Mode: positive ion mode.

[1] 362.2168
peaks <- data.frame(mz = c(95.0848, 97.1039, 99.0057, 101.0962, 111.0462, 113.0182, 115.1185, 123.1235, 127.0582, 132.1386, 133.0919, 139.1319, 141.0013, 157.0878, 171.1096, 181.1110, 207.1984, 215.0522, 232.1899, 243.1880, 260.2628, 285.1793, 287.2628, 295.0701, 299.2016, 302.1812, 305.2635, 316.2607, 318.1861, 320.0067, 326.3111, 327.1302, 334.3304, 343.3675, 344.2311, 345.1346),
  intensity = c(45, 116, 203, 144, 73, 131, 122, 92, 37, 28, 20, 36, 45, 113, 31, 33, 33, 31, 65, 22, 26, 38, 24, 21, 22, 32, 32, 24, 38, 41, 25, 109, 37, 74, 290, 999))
Composition C17H32NO7+; not identified further. A better scan would help confirm this. tR 468 s.

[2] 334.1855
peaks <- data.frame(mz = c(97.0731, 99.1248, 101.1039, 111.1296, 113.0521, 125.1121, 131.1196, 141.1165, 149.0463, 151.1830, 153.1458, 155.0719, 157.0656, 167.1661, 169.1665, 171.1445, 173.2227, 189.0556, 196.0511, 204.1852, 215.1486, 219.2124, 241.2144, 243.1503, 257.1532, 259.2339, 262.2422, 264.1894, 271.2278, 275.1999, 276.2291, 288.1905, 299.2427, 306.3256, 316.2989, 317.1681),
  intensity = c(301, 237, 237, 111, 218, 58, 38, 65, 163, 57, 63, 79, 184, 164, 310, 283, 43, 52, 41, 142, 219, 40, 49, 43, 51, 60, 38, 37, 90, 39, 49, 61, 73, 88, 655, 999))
Composition C15H28NO7+; not identified further. A better scan would help confirm this. tR 467 s.

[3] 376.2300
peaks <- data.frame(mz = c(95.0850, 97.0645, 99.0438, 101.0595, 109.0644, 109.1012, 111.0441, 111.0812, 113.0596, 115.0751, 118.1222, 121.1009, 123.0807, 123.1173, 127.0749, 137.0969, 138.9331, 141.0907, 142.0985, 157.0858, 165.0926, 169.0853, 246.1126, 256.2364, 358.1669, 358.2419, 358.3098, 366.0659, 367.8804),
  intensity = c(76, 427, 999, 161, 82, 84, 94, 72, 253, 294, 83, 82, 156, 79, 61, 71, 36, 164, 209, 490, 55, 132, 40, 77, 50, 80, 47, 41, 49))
Formula candidates: C16H35NNaO7+, score 0.79. Top candidate: [M+Na]+ of C16H35NO7. Under C16H35NNaO7+: main product ions: 169.0853 C9H13O3+, 157.0858 C8H13O3+, 141.0907 C8H13O2+, 137.0969 C9H13O+, 127.0749 C7H11O2+, 123.1173 C9H15+, 123.0807 C8H11O+, 121.1009 C9H13+, 118.1222 C6H16NO+, 115.0751 C6H11O2+, 113.0596 C6H9O2+, 111.0812 C7H11O+, 111.0441 C6H7O2+, 109.1012 C8H13+, 109.0644 C7H9O+, 101.0595 C5H9O2+, 99.0438 C5H7O2+, 97.0645 C6H9O+, 95.0850 C7H11+. tR 486 s.

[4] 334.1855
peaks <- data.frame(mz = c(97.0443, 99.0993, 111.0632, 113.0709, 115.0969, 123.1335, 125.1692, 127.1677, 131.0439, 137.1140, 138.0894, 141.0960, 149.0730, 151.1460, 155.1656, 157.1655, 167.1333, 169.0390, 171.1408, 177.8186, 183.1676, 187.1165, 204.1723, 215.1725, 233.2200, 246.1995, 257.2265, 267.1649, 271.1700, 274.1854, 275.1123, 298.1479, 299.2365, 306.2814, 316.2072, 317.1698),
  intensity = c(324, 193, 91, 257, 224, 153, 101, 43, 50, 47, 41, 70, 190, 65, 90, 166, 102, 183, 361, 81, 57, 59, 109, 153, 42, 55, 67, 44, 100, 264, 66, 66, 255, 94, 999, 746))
Composition C15H28NO7+; not identified further. A better scan would help confirm this. tR 477 s.

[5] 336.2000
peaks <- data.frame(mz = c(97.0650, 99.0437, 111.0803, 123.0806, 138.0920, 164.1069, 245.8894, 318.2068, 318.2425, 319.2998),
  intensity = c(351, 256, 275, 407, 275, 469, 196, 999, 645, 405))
Low-mass fragments fit 164.1069 C10H14NO+, 123.0806 C8H11O+, 111.0803 C7H11O+, 99.0437 C5H7O2+, 97.0650 C6H9O+. tR 470 s.

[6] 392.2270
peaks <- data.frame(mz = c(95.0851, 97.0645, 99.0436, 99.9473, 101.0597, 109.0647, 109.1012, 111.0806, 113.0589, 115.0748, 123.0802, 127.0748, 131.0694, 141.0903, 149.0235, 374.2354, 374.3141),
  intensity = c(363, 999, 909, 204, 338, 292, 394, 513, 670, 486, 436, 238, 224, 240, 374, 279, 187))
Ion formula probably C18H34NO8+. tR 472 s.
Assigned peaks: 149.0235 C8H5O3+; 141.0903 C8H13O2+; 131.0694 C6H11O3+; 127.0748 C7H11O2+; 123.0802 C8H11O+; 115.0748 C6H11O2+; 113.0589 C6H9O2+; 111.0806 C7H11O+; 109.1012 C8H13+; 109.0647 C7H9O+; 101.0597 C5H9O2+; 99.0436 C5H7O2+; 97.0645 C6H9O+; 95.0851 C7H11+

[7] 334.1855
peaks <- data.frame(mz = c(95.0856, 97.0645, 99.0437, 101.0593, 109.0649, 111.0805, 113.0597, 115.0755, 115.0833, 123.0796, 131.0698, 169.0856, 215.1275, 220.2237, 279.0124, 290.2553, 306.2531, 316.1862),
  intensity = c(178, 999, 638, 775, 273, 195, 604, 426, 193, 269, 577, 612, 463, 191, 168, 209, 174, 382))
Likely formula C15H24O7 ([M+NH4]+, ion C15H28NO7+). A better scan would help confirm this. tR 476 s.
Assigned peaks: 215.1275 C11H19O4+ (loss of C4H9NO3); 169.0856 C9H13O3+ (loss of C6H15NO4); 131.0698 C6H11O3+; 123.0796 C8H11O+; 115.0755 C6H11O2+; 113.0597 C6H9O2+; 111.0805 C7H11O+; 109.0649 C7H9O+; 101.0593 C5H9O2+; 99.0437 C5H7O2+; 97.0645 C6H9O+; 95.0856 C7H11+

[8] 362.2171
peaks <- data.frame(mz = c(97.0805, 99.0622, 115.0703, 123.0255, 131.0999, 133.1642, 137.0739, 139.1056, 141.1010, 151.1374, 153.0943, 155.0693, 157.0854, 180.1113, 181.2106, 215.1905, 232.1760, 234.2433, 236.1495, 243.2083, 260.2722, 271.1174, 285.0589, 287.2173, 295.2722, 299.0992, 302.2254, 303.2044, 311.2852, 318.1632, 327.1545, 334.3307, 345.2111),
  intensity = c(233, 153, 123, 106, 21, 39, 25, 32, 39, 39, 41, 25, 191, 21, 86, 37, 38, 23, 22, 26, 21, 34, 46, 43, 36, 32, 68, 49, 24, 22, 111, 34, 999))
Composition C17H32NO7+; not identified further. A better scan would help confirm this. tR 476 s.

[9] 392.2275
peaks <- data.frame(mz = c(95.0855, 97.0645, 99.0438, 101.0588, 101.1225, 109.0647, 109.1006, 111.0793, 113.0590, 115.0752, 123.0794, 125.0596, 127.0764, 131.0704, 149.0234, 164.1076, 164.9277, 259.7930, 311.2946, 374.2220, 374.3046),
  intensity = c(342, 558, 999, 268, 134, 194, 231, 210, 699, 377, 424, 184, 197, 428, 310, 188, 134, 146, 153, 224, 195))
Ion formula probably C18H34NO8+. tR 480 s.
Assigned peaks: 164.1076 C10H14NO+; 149.0234 C8H5O3+; 131.0704 C6H11O3+; 125.0596 C7H9O2+; 123.0794 C8H11O+; 115.0752 C6H11O2+; 113.0590 C6H9O2+; 109.1006 C8H13+; 109.0647 C7H9O+; 101.0588 C5H9O2+; 99.0438 C5H7O2+; 97.0645 C6H9O+; 95.0855 C7H11+

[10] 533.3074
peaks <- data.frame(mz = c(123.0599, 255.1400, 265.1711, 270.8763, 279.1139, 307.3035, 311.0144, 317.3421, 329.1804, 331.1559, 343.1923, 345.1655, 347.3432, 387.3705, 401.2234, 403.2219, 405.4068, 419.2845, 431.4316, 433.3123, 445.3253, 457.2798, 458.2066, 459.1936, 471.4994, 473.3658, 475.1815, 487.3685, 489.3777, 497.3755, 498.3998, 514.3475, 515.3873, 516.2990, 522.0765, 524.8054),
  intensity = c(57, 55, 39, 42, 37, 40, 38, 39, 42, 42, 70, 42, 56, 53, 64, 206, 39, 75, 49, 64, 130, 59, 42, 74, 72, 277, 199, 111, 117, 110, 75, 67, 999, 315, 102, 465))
Ion formula probably C25H45N2O10+. This ion alone may not settle the call. tR 474 s.

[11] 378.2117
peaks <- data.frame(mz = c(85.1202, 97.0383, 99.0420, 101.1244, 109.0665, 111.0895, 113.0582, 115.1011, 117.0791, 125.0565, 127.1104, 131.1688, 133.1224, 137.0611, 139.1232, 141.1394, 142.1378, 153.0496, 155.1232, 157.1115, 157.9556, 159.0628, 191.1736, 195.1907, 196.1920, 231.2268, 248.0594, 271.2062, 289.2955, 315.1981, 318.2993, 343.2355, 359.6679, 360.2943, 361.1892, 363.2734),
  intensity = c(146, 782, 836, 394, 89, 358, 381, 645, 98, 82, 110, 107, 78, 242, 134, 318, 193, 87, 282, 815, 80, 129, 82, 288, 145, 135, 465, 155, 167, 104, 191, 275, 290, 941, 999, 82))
Low-mass fragments fit 139.1232 C8H15N2+, 133.1224 C7H17O2+. tR 467 s.

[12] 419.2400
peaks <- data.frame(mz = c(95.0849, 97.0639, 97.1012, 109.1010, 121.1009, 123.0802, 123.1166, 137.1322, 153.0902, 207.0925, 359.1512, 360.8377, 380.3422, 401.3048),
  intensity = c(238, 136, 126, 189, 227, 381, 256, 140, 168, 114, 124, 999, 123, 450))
Low-mass fragments fit 137.1322 C10H17+, 123.1166 C9H15+, 123.0802 C8H11O+, 121.1009 C9H13+, 109.1010 C8H13+, 97.1012 C7H13+. tR 483 s.

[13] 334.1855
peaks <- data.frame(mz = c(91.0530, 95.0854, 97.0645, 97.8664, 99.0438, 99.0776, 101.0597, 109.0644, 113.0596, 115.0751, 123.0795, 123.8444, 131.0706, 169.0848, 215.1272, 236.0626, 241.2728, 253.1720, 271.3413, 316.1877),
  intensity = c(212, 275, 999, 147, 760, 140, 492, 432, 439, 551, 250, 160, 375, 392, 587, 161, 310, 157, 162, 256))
Likely formula C15H24O7 ([M+NH4]+, ion C15H28NO7+). A better scan would help confirm this. tR 467 s.
Assigned peaks: 215.1272 C11H19O4+ (loss of C4H9NO3); 169.0848 C9H13O3+ (loss of C6H15NO4); 131.0706 C6H11O3+; 123.0795 C8H11O+; 115.0751 C6H11O2+; 113.0596 C6H9O2+; 109.0644 C7H9O+; 101.0597 C5H9O2+; 99.0438 C5H7O2+; 97.0645 C6H9O+; 95.0854 C7H11+

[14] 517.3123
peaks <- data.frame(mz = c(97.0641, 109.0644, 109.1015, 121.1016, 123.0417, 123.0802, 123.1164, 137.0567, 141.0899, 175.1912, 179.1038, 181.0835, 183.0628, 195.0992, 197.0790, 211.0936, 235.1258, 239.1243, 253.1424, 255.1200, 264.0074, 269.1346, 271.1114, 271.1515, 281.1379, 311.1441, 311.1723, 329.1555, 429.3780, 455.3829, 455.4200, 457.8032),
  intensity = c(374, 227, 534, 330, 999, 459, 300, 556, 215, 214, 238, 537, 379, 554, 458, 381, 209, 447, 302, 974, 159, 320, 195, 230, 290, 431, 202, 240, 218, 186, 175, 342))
Low-mass fragments fit 123.1164 C9H15+, 123.0802 C8H11O+, 109.1015 C8H13+, 109.0644 C7H9O+. tR 463 s.

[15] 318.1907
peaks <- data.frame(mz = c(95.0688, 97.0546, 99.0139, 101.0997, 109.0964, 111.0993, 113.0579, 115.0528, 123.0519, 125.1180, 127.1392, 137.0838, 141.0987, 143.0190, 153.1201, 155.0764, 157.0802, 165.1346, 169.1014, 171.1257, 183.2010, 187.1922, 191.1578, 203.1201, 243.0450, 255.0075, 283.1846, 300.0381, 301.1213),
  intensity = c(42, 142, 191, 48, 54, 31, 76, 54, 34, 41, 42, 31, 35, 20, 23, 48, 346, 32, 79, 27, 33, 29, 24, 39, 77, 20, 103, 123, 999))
Composition C15H28NO6+; not identified further. A better scan would help confirm this. Much of the strong signal is not assigned to this ion. tR 469 s.

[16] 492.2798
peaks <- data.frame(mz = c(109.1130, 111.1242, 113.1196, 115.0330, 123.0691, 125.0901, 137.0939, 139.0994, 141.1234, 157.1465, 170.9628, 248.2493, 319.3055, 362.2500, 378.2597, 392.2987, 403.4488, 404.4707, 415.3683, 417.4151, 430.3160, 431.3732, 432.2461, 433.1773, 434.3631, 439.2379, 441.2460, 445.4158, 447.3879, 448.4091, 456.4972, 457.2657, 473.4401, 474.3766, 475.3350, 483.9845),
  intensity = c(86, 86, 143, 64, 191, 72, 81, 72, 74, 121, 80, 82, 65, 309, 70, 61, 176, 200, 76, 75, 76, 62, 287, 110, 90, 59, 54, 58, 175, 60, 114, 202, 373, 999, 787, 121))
Composition C23H42NO10+; not identified further. A better scan would help confirm this. tR 479 s.

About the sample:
Mass spectrometer: LTQ Velos ETD
Study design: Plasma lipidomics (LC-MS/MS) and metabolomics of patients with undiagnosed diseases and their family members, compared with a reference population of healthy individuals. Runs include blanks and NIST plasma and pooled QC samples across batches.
Run type: blank
Method: LC-MS/MS lipidomics, positive mode
Dataset: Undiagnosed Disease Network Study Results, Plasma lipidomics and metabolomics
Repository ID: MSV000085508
